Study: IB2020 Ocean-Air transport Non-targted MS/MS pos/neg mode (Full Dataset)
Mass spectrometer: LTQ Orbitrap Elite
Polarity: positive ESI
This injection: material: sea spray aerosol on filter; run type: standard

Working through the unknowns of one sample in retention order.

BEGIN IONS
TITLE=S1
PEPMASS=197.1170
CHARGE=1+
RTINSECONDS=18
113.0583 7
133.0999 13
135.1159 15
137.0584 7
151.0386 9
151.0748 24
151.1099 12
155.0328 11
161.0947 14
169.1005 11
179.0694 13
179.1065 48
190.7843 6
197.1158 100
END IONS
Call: Likely Loliolide, CC1(C)CC(O)CC2(C)OC(=O)C=C12 or a close isomer (C11H16O3, [M+H]+).
Peak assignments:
197.1158 precursor
179.1065 C11H15O2+ (loss of H2O)
161.0947 C11H13O+ (loss of 2 H2O)
151.1099 C10H15O+ (loss of CH2O2)
151.0748 C9H11O2+ (loss of C2H6O)
137.0584 C8H9O2+ (loss of C3H8O)
135.1159 C10H15+ (loss of CH2O3)
133.0999 C10H13+ (loss of CH2O2 + H2O)
113.0583 C6H9O2+ (loss of C5H8O)
Ranked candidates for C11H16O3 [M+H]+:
0.42 Loliolide, CC1(C)CC(O)CC2(C)OC(=O)C=C12
0.58 not listed

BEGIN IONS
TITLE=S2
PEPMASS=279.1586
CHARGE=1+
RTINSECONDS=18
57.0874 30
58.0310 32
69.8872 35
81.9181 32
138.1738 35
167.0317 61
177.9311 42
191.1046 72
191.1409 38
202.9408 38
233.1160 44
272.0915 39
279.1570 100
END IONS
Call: C16H23O4+; most likely C16H22O4 as [M+H]+. No structure assigned.

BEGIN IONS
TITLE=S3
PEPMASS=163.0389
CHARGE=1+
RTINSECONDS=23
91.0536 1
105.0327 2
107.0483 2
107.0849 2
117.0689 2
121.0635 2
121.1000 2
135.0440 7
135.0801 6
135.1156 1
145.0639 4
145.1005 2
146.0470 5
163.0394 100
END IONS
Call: Tentative composition C9H7O3+. This spectrum alone may not be enough to confirm it.

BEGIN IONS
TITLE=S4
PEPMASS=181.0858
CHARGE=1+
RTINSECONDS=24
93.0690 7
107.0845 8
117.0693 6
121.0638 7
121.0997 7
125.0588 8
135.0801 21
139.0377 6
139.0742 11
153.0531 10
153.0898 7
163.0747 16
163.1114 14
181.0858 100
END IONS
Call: C10H13O3+; most likely C10H12O3 as [M+H]+. No structure assigned.
Peak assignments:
181.0858 precursor
163.0747 C10H11O2+ (loss of H2O)
153.0898 C9H13O2+ (loss of CO)
153.0531 C8H9O3+ (loss of C2H4)
139.0742 C8H11O2+ (loss of C2H2O)
139.0377 C7H7O3+ (loss of C3H6)
135.0801 C9H11O+ (loss of CH2O2)
125.0588 C7H9O2+ (loss of C3H4O)
121.0638 C8H9O+ (loss of C2H4O2)
117.0693 C9H9+ (loss of CH2O2 + H2O)
107.0845 C8H11+ (loss of C2H2O3)
93.0690 C7H9+ (loss of C3H4O3)

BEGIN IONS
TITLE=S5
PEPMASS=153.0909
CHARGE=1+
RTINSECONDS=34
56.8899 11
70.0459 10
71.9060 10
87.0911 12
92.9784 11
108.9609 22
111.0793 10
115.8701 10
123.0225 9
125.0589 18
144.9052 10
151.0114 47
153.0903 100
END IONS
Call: Ion formula C9H13O2+; adduct and structure open. This scan alone may not settle the call.

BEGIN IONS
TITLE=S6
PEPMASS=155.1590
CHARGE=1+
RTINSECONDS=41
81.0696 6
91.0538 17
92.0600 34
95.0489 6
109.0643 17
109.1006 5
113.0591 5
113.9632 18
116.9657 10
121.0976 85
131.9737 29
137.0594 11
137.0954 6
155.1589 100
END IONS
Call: No formula scored well. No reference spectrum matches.

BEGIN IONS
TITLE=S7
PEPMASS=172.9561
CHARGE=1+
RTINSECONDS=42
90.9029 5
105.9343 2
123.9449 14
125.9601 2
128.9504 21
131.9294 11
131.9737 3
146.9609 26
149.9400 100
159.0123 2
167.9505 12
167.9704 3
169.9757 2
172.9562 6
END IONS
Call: Likely inorganic or metal-containing ion.

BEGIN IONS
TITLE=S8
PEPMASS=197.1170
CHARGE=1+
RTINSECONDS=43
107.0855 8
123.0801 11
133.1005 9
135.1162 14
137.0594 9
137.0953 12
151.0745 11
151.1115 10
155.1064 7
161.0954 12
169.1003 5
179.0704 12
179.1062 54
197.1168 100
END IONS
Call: Likely Loliolide, CC1(C)CC(O)CC2(C)OC(=O)C=C12 or a close isomer (C11H16O3, [M+H]+). Likely class: Benzofurans.
Peak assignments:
197.1168 precursor
179.1062 C11H15O2+ (loss of H2O)
161.0954 C11H13O+ (loss of 2 H2O)
155.1064 C9H15O2+ (loss of C2H2O)
151.1115 C10H15O+ (loss of CH2O2)
151.0745 C9H11O2+ (loss of C2H6O)
137.0953 C9H13O+ (loss of C2H4O2)
137.0594 C8H9O2+ (loss of C3H8O)
135.1162 C10H15+ (loss of CH2O3)
133.1005 C10H13+ (loss of CH2O2 + H2O)
107.0855 C8H11+ (loss of C3H6O3)
Ranked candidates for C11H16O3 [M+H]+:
0.43 Loliolide, CC1(C)CC(O)CC2(C)OC(=O)C=C12
0.57 not listed

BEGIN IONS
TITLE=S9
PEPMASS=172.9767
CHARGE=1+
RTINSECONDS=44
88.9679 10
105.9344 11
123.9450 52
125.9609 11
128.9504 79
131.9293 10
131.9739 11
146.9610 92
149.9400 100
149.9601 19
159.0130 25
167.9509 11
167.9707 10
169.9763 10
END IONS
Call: Likely inorganic or metal-containing ion.

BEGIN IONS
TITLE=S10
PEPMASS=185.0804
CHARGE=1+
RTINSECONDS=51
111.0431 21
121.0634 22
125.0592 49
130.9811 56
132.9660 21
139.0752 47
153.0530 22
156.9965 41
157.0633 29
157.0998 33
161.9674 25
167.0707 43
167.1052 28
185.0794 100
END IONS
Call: Ion formula C9H13O4+; adduct and structure open. This scan alone may not settle the call.

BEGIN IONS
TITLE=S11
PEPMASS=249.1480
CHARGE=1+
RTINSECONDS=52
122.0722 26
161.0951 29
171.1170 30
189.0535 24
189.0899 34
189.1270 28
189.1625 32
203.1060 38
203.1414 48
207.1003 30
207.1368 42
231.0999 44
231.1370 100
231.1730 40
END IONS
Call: Losses from the precursor: H2O to 231.1370, C2H2O to 207.1368, CH2O2 to 203.1414, C2H6O to 203.1060. Small ions: 171.1170 C13H15+. No formula scored well. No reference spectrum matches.

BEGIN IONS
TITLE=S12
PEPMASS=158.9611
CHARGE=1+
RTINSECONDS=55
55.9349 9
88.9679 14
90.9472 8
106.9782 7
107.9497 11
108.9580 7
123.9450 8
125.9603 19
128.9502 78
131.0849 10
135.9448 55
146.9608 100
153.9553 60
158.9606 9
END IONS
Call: Likely inorganic or metal-containing ion.

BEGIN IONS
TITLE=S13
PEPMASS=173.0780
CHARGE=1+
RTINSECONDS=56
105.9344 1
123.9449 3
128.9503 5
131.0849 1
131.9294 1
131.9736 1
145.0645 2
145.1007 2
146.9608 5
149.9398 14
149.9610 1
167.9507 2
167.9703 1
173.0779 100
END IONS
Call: Likely inorganic or metal-containing ion.

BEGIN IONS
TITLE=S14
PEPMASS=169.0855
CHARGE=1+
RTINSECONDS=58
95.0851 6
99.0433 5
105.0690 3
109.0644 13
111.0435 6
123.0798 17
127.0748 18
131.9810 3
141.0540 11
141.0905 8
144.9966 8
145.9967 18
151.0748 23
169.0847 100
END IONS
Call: C9H13O3+; most likely C9H12O3 as [M+H]+. No structure assigned.
Peak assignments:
169.0847 precursor
151.0748 C9H11O2+ (loss of H2O)
141.0905 C8H13O2+ (loss of CO)
141.0540 C7H9O3+ (loss of C2H4)
127.0748 C7H11O2+ (loss of C2H2O)
111.0435 C6H7O2+ (loss of C3H6O)
109.0644 C7H9O+ (loss of C2H4O2)
105.0690 C8H9+ (loss of CH2O2 + H2O)
99.0433 C5H7O2+ (loss of C4H6O)
95.0851 C7H11+ (loss of C2H2O3)

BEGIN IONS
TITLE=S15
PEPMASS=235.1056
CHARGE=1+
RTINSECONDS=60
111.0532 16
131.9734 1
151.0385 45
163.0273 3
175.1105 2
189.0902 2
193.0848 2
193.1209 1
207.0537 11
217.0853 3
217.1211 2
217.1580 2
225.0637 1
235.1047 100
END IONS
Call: C12H15N2O3+; most likely C12H14N2O3 as [M+H]+. No structure assigned. This scan alone may not settle the call.
Peak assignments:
235.1047 precursor
151.0385 C8H7O3+ (loss of C4H8N2)

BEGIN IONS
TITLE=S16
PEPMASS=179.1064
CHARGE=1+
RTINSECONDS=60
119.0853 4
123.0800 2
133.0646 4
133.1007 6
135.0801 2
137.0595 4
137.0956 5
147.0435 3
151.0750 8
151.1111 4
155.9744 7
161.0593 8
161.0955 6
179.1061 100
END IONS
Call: Ion formula C11H15O2+; adduct and structure open.
Peak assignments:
179.1061 precursor
161.0955 C11H13O+ (loss of H2O)
151.1111 C10H15O+ (loss of CO)
151.0750 C9H11O2+ (loss of C2H4)
137.0956 C9H13O+ (loss of C2H2O)
137.0595 C8H9O2+ (loss of C3H6)
135.0801 C9H11O+ (loss of C2H4O)
133.1007 C10H13+ (loss of CH2O2)
133.0646 C9H9O+ (loss of C2H6O)
119.0853 C9H11+ (loss of C2H4O2)

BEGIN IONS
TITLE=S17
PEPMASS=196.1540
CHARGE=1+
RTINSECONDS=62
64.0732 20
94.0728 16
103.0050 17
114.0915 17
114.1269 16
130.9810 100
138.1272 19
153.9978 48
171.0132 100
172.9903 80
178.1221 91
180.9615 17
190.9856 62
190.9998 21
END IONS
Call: No formula scored well. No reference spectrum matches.

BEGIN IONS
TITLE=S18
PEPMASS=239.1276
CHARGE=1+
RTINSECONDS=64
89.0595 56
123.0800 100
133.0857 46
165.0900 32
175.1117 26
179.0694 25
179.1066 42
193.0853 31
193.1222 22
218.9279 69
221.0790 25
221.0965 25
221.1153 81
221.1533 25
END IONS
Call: Losses from the precursor: CH2O2 to 193.1222, C2H6O to 193.0853, C2H4O2 to 179.1066, CH2O2 + H2O to 175.1117. Small ions: 89.0595 C4H9O2+. No formula scored well. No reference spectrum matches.

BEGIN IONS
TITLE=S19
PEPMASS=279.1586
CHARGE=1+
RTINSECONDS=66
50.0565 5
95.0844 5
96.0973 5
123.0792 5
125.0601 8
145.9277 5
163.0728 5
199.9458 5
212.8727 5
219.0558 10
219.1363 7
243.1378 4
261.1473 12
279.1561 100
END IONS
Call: Ion formula C16H23O4+; adduct and structure open.

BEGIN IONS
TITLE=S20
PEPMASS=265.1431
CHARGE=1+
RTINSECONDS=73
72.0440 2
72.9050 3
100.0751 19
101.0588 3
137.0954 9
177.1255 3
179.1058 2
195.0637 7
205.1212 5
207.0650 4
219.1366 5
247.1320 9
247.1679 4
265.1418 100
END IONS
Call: C15H21O4+; most likely C15H20O4 as [M+H]+. No structure assigned.
Peak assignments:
265.1418 precursor
247.1320 C15H19O3+ (loss of H2O)
219.1366 C14H19O2+ (loss of CH2O2)
207.0650 C11H11O4+ (loss of C4H10)
205.1212 C13H17O2+ (loss of C2H4O2)
195.0637 C10H11O4+ (loss of C5H10)
179.1058 C11H15O2+ (loss of C4H6O2)
177.1255 C12H17O+ (loss of C3H4O3)
137.0954 C9H13O+
101.0588 C5H9O2+

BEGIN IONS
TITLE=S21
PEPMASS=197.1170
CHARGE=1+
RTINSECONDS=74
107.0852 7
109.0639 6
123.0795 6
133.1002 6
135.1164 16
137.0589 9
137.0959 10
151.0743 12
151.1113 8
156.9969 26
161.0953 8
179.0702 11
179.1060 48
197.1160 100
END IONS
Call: [M+H]+ of C11H16O3; a weak lead is Loliolide, CC1(C)CC(O)CC2(C)OC(=O)C=C12 or something close to it.
Peak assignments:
197.1160 precursor
179.1060 C11H15O2+ (loss of H2O)
161.0953 C11H13O+ (loss of 2 H2O)
151.1113 C10H15O+ (loss of CH2O2)
151.0743 C9H11O2+ (loss of C2H6O)
137.0959 C9H13O+ (loss of C2H4O2)
137.0589 C8H9O2+ (loss of C3H8O)
135.1164 C10H15+ (loss of CH2O3)
133.1002 C10H13+ (loss of CH2O2 + H2O)
109.0639 C7H9O+ (loss of C4H8O2)
107.0852 C8H11+ (loss of C3H6O3)
Ranked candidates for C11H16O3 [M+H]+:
0.24 Loliolide, CC1(C)CC(O)CC2(C)OC(=O)C=C12
0.76 not listed

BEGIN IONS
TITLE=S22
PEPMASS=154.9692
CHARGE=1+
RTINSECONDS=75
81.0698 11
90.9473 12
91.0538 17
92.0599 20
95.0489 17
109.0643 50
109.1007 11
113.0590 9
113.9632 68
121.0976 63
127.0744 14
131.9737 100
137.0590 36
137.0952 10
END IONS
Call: Likely inorganic or metal-containing ion.

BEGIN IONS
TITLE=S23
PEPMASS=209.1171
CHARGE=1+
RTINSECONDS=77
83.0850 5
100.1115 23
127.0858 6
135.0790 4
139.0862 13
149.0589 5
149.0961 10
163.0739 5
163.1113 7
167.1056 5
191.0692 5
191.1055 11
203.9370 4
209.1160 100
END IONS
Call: Tentative composition C12H17O3+.
Peak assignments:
209.1160 precursor
191.1055 C12H15O2+ (loss of H2O)
167.1056 C10H15O2+ (loss of C2H2O)
163.1113 C11H15O+ (loss of CH2O2)
163.0739 C10H11O2+ (loss of C2H6O)
149.0961 C10H13O+ (loss of C2H4O2)
149.0589 C9H9O2+ (loss of C3H8O)
135.0790 C9H11O+ (loss of C3H6O2)
83.0850 C6H11+

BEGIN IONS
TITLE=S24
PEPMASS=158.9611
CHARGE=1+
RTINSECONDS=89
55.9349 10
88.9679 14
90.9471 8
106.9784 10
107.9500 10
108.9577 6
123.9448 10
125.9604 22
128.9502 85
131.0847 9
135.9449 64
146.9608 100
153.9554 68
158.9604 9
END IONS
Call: Likely inorganic or metal-containing ion.

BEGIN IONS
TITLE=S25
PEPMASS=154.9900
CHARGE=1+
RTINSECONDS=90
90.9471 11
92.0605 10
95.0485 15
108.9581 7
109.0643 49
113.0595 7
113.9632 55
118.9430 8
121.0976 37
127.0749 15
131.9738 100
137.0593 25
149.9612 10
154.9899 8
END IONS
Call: Probably not a sample metabolite as such: iron adduct ion, FeC4H7N2O+.

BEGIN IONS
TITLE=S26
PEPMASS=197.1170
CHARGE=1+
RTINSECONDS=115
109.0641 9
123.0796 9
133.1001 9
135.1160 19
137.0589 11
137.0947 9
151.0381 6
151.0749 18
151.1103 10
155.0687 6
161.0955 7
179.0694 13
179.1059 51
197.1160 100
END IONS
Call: Likely Loliolide, CC1(C)CC(O)CC2(C)OC(=O)C=C12 or a close isomer (C11H16O3, [M+H]+).
Peak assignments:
197.1160 precursor
179.1059 C11H15O2+ (loss of H2O)
161.0955 C11H13O+ (loss of 2 H2O)
155.0687 C8H11O3+ (loss of C3H6)
151.1103 C10H15O+ (loss of CH2O2)
151.0749 C9H11O2+ (loss of C2H6O)
137.0947 C9H13O+ (loss of C2H4O2)
137.0589 C8H9O2+ (loss of C3H8O)
135.1160 C10H15+ (loss of CH2O3)
133.1001 C10H13+ (loss of CH2O2 + H2O)
109.0641 C7H9O+ (loss of C4H8O2)
Ranked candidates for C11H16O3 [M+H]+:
0.43 Loliolide, CC1(C)CC(O)CC2(C)OC(=O)C=C12
0.57 not listed

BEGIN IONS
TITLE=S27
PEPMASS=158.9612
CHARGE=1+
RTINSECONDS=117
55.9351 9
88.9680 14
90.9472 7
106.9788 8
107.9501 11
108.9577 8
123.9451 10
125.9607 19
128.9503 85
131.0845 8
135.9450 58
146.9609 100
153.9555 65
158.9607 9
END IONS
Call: Likely inorganic or metal-containing ion.

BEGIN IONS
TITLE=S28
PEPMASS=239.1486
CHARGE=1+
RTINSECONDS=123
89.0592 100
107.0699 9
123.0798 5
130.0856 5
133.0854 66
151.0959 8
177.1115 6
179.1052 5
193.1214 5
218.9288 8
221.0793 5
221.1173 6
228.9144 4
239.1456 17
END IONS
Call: Tentatively pentaethylene glycol, OCCOCCOCCOCCOCCO (C10H22O6, [M+H]+). Likely class: Organooxygen compounds.
Peak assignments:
239.1456 precursor
177.1115 C8H17O4+ (loss of C2H6O2)
151.0959 C6H15O4+ (loss of C4H8O2)
133.0854 C6H13O3+
107.0699 C4H11O3+
89.0592 C4H9O2+
Ranked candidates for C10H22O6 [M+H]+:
0.59 pentaethylene glycol, OCCOCCOCCOCCOCCO
0.41 not listed

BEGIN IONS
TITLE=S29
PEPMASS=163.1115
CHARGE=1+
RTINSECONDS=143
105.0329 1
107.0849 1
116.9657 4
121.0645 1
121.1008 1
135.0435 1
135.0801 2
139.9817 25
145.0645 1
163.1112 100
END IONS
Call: C11H15O+; most likely C11H14O as [M+H]+. No structure assigned.
